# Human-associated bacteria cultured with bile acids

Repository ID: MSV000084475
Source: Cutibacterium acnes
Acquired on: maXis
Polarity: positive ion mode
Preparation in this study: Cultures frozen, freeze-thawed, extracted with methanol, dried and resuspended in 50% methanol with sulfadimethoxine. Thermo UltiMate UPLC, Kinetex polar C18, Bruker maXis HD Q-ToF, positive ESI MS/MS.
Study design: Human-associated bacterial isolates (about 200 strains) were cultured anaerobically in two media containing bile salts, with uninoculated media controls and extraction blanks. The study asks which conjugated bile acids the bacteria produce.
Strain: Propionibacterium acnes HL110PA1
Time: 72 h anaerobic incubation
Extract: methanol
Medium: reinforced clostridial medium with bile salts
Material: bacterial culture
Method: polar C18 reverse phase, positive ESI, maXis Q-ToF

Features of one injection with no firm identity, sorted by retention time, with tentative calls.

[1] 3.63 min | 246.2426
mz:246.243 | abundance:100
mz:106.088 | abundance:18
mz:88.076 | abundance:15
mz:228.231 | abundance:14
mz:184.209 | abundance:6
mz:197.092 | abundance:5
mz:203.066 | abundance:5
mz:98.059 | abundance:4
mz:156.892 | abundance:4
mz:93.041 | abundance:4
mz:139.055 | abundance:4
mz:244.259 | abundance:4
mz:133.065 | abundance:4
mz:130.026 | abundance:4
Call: Best ion formula, uncertain: C14H32NO2+.

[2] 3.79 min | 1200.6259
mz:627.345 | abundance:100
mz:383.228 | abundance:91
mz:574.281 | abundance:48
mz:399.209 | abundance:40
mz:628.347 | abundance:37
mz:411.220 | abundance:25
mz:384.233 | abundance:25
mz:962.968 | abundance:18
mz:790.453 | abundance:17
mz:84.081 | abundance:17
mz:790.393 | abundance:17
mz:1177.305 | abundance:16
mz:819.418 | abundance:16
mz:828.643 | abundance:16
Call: Low-mass fragments fit 84.081 C5H10N+. Often a marker: 84.081 (lysine or pipecolate immonium); isomers are possible. No formula scored well. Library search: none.

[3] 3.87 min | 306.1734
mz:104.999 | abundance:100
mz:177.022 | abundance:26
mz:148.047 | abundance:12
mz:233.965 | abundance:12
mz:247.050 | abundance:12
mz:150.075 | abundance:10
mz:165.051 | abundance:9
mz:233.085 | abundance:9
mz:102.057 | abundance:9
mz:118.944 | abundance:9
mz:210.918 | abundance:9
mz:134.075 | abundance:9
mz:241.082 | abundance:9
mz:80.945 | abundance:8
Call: Best ion formula, uncertain: C14H28NO4S+. A better scan would help confirm this.

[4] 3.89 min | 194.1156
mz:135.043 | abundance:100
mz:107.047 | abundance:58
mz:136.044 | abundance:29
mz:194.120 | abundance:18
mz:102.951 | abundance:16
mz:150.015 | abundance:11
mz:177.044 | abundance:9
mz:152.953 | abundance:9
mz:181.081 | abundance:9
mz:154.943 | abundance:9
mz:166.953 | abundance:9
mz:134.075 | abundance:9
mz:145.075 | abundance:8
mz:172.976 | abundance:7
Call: Mass differences fit C3H9N to 135.043. No formula scored well. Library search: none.

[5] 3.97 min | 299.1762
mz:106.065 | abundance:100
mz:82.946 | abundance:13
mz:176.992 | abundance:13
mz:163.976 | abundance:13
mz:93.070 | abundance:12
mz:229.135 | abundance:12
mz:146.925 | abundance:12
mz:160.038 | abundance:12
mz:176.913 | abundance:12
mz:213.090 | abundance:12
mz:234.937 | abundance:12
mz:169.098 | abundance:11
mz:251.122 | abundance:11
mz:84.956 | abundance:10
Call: Best ion formula, uncertain: C18H23N2O2+. A better scan would help confirm this.
Annotated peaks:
  93.070: C7H9+
  106.065: C7H8N+
  160.038: C9H6NO2+
  169.098: C8H13N2O2+
  213.090: C14H13O2+ (C4H10N2 lost)
  229.135: C14H17N2O+ (C4H6O lost)

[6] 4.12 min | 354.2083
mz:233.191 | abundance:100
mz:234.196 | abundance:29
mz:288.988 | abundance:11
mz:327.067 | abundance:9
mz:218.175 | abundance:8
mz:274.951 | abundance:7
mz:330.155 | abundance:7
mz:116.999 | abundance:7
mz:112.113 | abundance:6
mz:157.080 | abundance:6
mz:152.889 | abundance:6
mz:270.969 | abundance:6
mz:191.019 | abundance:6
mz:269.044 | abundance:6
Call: Best ion formula, uncertain: C22H28NO3+. A better scan would help confirm this.
Annotated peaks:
  112.113: C7H14N+
  233.191: C16H25O+

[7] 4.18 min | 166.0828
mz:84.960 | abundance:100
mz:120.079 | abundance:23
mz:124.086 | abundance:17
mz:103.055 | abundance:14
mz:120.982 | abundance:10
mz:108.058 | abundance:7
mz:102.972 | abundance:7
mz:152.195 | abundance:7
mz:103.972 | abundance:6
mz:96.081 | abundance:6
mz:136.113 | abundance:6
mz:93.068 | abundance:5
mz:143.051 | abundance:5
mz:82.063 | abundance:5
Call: Low-mass fragments fit 96.081 C6H10N+. No formula scored well. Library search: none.

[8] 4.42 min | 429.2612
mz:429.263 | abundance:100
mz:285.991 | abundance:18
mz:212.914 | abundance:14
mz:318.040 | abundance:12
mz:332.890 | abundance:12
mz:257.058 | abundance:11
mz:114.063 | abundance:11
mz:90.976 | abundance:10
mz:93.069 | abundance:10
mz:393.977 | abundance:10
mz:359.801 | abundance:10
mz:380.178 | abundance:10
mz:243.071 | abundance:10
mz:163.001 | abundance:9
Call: Ion formula C24H38NaO5+; adduct and structure open. A better scan would help confirm this. Some main peaks are unassigned, so the spectrum may be mixed.
